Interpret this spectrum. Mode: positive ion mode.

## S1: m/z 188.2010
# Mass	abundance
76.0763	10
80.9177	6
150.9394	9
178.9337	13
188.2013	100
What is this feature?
Ion formula C11H26NO+; adduct and structure open. Elutes at 208 s.

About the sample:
Mass spectrometer: Q Exactive
Study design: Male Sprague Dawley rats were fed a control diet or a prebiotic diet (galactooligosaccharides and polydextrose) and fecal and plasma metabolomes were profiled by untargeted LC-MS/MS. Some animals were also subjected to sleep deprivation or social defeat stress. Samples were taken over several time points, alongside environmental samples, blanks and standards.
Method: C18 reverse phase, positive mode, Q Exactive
Material: standard mix of sulfamethazine, sulfamethizole, sulfachloropyridazine, amitriptyline, coumarin 314
Run type: standard
Title: ONR Primary - Stool and Plasma
MassIVE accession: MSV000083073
